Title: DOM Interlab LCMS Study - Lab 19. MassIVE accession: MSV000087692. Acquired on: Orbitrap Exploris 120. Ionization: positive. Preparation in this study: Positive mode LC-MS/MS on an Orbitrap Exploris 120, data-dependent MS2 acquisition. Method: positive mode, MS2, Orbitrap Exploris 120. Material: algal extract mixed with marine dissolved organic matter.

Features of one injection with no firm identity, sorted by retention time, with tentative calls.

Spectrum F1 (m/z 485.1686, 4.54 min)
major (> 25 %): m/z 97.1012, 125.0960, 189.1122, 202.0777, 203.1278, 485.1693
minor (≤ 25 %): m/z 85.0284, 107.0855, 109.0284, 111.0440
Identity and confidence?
Fragments with one fitting formula: 125.0960 C8H13O+, 111.0440 C6H7O2+, 109.0284 C6H5O2+, 107.0855 C8H11+, 97.1012 C7H13+, 85.0284 C4H5O2+. Tentative formulas, best first: C22H30ClN2O8+ (93% of fragment height).

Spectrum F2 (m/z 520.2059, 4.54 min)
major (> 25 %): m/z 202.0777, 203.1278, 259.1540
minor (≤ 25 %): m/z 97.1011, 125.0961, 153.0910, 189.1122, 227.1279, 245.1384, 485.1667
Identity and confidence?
Likely formula C19H34O13S ([M+NH4]+, ion C19H38NO13S+). Estimated probability 0.82.
Fragment ions: 97.1011 C7H13+ | 125.0961 C8H13O+ | 153.0910 C9H13O2+ | 189.1122 C9H17O4+ | 203.1278 C10H19O4+ | 227.1279 C12H19O4+ | 245.1384 C12H21O5+ | 259.1540 C13H23O5+
Structure candidates for C19H34O13S [M+NH4]+, most likely first: 0.15 COC(=O)CCCCCCCC(=O)OCC(O)COC1OC(CS(=O)(=O)O)C(O)C(O)C1O (in silico) | 0.03 COC(=O)CCCCCCCC(=O)OCC(CO)OC1OC(CS(=O)(=O)O)C(O)C(O)C1O (in silico) | 0.82 something else

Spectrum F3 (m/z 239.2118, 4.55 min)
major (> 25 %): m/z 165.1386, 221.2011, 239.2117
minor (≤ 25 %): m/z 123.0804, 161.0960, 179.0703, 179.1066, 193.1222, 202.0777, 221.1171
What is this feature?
Likely formula C14H26N2O ([M+H]+, ion C14H27N2O+). Estimated probability 0.79.
Fragment ions: 165.1386 C10H17N2+ (loss of C4H10O) | 221.2011 C14H25N2+ (loss of H2O) | 239.2117 C14H27N2O+ (precursor)

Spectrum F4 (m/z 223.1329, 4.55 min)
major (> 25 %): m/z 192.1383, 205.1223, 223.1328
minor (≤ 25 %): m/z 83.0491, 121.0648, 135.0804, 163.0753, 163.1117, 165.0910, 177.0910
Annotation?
Likely formula C13H18O3 ([M+H]+, ion C13H19O3+). Estimated probability 0.77.
Fragment ions: 83.0491 C5H7O+ | 121.0648 C8H9O+ | 135.0804 C9H11O+ (loss of C4H8O2) | 163.0753 C10H11O2+ (loss of C3H8O) | 163.1117 C11H15O+ (loss of C2H4O2) | 165.0910 C10H13O2+ (loss of C3H6O) | 177.0910 C11H13O2+ (loss of C2H6O) | 205.1223 C13H17O2+ (loss of H2O) | 223.1328 C13H19O3+ (precursor)

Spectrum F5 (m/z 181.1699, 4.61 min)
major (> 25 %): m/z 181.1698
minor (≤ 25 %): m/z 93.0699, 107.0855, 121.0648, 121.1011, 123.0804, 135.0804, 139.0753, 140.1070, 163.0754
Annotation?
Best ion formula, uncertain: C11H21N2+.

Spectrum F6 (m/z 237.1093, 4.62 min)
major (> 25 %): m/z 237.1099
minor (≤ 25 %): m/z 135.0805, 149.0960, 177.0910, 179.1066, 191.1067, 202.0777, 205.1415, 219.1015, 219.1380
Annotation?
Best ion formula, uncertain: C11H18NaO4+. This spectrum alone may not be enough to confirm it. Estimated probability 0.51.
Fragment ions: 135.0805 C9H11O+ | 149.0960 C10H13O+ (loss of CH5NaO3) | 177.0910 C11H13O2+ (loss of H5NaO2) | 179.1066 C11H15O2+ (loss of H3NaO2) | 237.1099 C11H18NaO4+ (precursor)

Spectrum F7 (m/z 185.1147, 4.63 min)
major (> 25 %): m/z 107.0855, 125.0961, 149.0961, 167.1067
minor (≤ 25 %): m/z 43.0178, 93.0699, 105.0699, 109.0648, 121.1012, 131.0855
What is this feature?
Fragments with one fitting formula: 109.0648 C7H9O+.

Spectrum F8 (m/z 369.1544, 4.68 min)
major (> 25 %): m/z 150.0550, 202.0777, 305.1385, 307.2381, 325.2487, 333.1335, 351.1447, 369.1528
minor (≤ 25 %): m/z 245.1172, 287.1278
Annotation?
Best ion formula, uncertain: C18H25O8+. Estimated probability 0.61.
Fragment ions: 245.1172 C15H17O3+ | 287.1278 C17H19O4+ (loss of CH6O4) | 305.1385 C17H21O5+ (loss of CH2O2 + H2O) | 333.1335 C18H21O6+ (loss of 2 H2O) | 351.1447 C18H23O7+ (loss of H2O) | 369.1528 C18H25O8+ (precursor)
Structure candidates, most likely first: 0.15 O=C(O)CCC1(CCC(=O)O)CCCC(CCC(=O)O)(CCC(=O)O)C1=O as [M+H-H2O]+ | 0.03 CC1C(=O)OC2CC34C5OC(=O)C3(OC(O)C4C(C(C)(C)C)C5O)C21O as [M+H]+ | 0.82 something else

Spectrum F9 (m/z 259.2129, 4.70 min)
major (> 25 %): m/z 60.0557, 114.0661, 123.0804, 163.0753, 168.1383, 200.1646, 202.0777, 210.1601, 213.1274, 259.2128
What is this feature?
Fragments with one fitting formula: 168.1383 C10H18NO+, 114.0661 C4H8N3O+.

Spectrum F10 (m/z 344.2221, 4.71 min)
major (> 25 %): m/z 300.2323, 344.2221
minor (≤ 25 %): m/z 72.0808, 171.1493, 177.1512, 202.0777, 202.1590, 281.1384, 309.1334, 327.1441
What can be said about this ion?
Best ion formula, uncertain: C21H30NO3+. Estimated probability 0.64.
Fragment ions: 72.0808 C4H10N+ | 177.1512 C12H19N+• | 202.1590 C14H20N+ | 300.2323 C20H30NO+ (loss of CO2) | 344.2221 C21H30NO3+ (precursor)

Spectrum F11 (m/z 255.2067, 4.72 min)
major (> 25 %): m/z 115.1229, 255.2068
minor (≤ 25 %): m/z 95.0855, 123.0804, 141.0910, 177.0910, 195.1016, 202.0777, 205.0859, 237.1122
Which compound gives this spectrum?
Best ion formula, uncertain: C14H27N2O2+. Estimated probability 0.79.
Fragment ions: 95.0855 C7H11+ | 115.1229 C6H15N2+ | 141.0910 C8H13O2+ | 255.2068 C14H27N2O2+ (precursor)

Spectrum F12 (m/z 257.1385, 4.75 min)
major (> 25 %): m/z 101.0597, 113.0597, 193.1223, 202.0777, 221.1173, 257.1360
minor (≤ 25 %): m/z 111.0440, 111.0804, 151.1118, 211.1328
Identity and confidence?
Mass differences fit 2 H2O to 221.1173, CH2O2 to 211.1328, CH2O2 + H2O to 193.1223, C6H10O4 to 111.0804. Fragments with one fitting formula: 151.1118 C10H15O+, 113.0597 C6H9O2+, 111.0804 C7H11O+, 111.0440 C6H7O2+, 101.0597 C5H9O2+.

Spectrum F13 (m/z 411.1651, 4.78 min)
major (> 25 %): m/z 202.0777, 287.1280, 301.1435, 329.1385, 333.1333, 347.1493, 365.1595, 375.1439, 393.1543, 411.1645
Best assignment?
Tentatively Bruceine D, CC1=CC(=O)C(O)C2(C)C1CC1OC(=O)C(O)C3(O)C4(C)OCC13C2C(O)C4O (C20H26O9, [M+H]+). Estimated probability 0.50.
Fragment ions: 287.1280 C17H19O4+ | 301.1435 C18H21O4+ | 329.1385 C19H21O5+ (loss of CH6O4) | 333.1333 C18H21O6+ (loss of C2H6O3) | 347.1493 C19H23O6+ (loss of CH2O2 + H2O) | 365.1595 C19H25O7+ (loss of CH2O2) | 375.1439 C20H23O7+ (loss of 2 H2O) | 393.1543 C20H25O8+ (loss of H2O) | 411.1645 C20H27O9+ (precursor)
Structure candidates for C20H26O9 [M+H]+, most likely first: 0.50 Bruceine D, CC1=CC(=O)C(O)C2(C)C1CC1OC(=O)C(O)C3(O)C4(C)OCC13C2C(O)C4O | 0.03 CC1COC2C(O)C34C5OC(=O)C3(OC3OC(=O)CC34C(C(C)(C)C)C5O)C12O | 0.03 CC1C(O)OC2CC34C5CC(C(C)(C)C)C36C(OC(=O)C6O)OC4(C(=O)O5)C21O | 0.44 something else

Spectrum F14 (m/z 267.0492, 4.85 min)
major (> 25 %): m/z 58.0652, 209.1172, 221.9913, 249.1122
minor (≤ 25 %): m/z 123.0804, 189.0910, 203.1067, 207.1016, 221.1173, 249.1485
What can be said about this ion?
Mass differences fit C2H7N to 221.9913. Fragments with one fitting formula: 58.0652 C3H8N+.

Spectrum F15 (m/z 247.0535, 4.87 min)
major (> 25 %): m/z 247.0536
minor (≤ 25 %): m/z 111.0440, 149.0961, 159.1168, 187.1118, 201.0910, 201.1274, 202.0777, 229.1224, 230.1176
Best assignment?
Unassigned.

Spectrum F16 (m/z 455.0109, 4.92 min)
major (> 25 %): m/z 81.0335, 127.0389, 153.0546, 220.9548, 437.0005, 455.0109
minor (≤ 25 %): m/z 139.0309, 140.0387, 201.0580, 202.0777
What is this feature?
Mass differences fit H2O to 437.0005. Fragments with one fitting formula: 153.0546 C8H9O3+, 127.0389 C6H7O3+, 81.0335 C5H5O+.

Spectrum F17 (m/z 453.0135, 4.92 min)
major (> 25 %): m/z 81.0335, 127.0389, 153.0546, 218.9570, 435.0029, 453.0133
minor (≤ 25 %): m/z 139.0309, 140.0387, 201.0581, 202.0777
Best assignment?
Mass differences fit H2O to 435.0029. Fragments with one fitting formula: 153.0546 C8H9O3+, 127.0389 C6H7O3+, 81.0335 C5H5O+.

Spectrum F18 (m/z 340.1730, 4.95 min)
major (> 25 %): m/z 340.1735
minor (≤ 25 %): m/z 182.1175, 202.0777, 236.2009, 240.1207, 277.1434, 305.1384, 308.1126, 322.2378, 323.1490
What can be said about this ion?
Ion formula C15H27NNaO6+; adduct and structure open. This ion alone may not settle the call.

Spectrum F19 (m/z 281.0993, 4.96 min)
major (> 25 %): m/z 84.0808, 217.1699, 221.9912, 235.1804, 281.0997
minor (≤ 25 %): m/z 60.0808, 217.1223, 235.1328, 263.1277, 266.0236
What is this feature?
Fragments with one fitting formula: 84.0808 C5H10N+, 60.0808 C3H10N+. Possible markers: 84.0808 (lysine or pipecolate immonium).

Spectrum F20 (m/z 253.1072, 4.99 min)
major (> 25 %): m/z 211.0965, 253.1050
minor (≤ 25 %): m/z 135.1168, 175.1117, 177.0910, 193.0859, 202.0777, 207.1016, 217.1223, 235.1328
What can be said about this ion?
Mass differences fit C2H2O to 211.0965, CH2O2 to 207.1016, C2H4O2 to 193.0859. Fragments with one fitting formula: 135.1168 C10H15+.

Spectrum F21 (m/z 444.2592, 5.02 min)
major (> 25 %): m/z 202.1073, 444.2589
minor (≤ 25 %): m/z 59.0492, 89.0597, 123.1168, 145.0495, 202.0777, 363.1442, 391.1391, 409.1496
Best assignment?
Fragments with one fitting formula: 145.0495 C6H9O4+, 123.1168 C9H15+, 89.0597 C4H9O2+, 59.0492 C3H7O+. Tentative formulas, best first: C22H38NO8+ (55% of fragment height).

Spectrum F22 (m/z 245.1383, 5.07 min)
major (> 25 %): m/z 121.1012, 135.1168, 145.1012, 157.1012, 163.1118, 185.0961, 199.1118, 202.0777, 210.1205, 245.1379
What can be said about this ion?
Best ion formula, uncertain: C12H21O5+. Estimated probability 0.79.
Fragment ions: 135.1168 C10H15+ | 145.1012 C11H13+ | 163.1118 C11H15O+ (loss of CH6O4) | 245.1379 C12H21O5+ (precursor)

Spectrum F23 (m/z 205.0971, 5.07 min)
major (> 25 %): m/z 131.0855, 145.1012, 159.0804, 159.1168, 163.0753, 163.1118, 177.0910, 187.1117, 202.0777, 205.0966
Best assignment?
Likely formula C11H12N2O2 ([M+H]+, ion C11H13N2O2+).

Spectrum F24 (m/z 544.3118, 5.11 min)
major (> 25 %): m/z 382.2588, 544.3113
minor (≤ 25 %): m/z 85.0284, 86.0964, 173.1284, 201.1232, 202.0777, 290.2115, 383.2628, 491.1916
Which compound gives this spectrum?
Mass differences fit C6H10O5 to 382.2588. Fragments with one fitting formula: 173.1284 C8H17N2O2+, 86.0964 C5H12N+.

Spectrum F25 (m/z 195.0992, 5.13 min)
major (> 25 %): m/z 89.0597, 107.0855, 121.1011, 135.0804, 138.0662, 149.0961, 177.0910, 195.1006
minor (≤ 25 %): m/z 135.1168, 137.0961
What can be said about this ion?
Fragments with one fitting formula: 138.0662 C6H8N3O+, 89.0597 C4H9O2+. Possible markers: 89.0597 (polyethylene glycol unit).

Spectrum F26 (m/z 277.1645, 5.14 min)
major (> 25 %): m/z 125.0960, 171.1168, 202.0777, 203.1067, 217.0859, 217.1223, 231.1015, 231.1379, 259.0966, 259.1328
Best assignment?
Ion formula C13H25O6+; adduct and structure open. This ion alone may not settle the call.

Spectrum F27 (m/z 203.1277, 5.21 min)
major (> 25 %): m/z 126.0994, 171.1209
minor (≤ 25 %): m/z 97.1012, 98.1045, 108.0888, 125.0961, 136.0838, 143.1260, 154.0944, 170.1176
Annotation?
Ion formula C10H19O4+; adduct and structure open. Much of the strong signal is not assigned to this ion.

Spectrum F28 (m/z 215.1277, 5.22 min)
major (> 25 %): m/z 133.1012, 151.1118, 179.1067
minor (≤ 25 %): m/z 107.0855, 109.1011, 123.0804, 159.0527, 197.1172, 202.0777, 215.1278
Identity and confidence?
Tentatively the lipid FA 11:2;O2 (C11H18O4, [M+H]+). Estimated probability 0.58.
Fragment ions: 107.0855 C8H11+ | 109.1011 C8H13+ | 133.1012 C10H13+ (loss of CH6O4) | 151.1118 C10H15O+ (loss of CH2O2 + H2O) | 179.1067 C11H15O2+ (loss of 2 H2O) | 197.1172 C11H17O3+ (loss of H2O) | 215.1278 C11H19O4+ (precursor)

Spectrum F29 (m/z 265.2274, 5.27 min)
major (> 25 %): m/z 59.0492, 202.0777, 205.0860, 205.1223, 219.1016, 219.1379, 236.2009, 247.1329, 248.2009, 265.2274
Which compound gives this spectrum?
Best ion formula, uncertain: C16H29N2O+.

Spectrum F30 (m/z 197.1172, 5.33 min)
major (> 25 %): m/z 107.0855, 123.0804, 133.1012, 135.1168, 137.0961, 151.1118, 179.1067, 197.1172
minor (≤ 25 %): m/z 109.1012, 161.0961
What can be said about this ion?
Tentatively Loliolide, CC1(C)CC(O)CC2(C)OC(=O)C=C12 (C11H16O3, [M+H]+). Class: Benzofurans. Estimated probability 0.56.
Fragment ions: 107.0855 C8H11+ (loss of C3H6O3) | 109.1012 C8H13+ (loss of C3H4O3) | 133.1012 C10H13+ (loss of CH2O2 + H2O) | 135.1168 C10H15+ (loss of CH2O3) | 151.1118 C10H15O+ (loss of CH2O2) | 161.0961 C11H13O+ (loss of 2 H2O) | 179.1067 C11H15O2+ (loss of H2O) | 197.1172 C11H17O3+ (precursor)
Structure candidates for C11H16O3 [M+H]+, most likely first: 0.56 Loliolide, CC1(C)CC(O)CC2(C)OC(=O)C=C12 | 0.44 something else

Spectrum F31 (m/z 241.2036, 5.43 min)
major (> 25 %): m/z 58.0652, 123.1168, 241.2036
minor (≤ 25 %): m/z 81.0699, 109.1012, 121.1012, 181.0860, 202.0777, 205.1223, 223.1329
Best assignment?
Fragments with one fitting formula: 58.0652 C3H8N+.

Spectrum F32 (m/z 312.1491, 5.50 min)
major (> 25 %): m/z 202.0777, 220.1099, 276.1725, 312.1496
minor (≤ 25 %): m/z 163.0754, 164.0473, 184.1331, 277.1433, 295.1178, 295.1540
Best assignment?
Mass differences fit HCl to 276.1725.

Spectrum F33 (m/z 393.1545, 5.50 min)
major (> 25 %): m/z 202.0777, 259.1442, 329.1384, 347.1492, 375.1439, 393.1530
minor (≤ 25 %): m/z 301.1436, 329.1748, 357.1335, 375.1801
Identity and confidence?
Ion formula C20H25O8+; adduct and structure open. Estimated probability 0.99.
Fragment ions: 301.1436 C18H21O4+ (loss of C2H4O4) | 329.1384 C19H21O5+ (loss of CH2O2 + H2O) | 347.1492 C19H23O6+ (loss of CH2O2) | 357.1335 C20H21O6+ (loss of 2 H2O) | 375.1439 C20H23O7+ (loss of H2O) | 393.1530 C20H25O8+ (precursor)

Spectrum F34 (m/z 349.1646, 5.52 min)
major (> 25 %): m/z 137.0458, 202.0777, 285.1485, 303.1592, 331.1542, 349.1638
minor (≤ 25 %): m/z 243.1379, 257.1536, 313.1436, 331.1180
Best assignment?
Likely formula C19H24O6 ([M+H]+, ion C19H25O6+). Estimated probability 0.87.
Fragment ions: 243.1379 C16H19O2+ | 257.1536 C17H21O2+ (loss of C2H4O4) | 285.1485 C18H21O3+ (loss of CH2O2 + H2O) | 303.1592 C18H23O4+ (loss of CH2O2) | 313.1436 C19H21O4+ (loss of 2 H2O) | 331.1542 C19H23O5+ (loss of H2O) | 349.1638 C19H25O6+ (precursor)
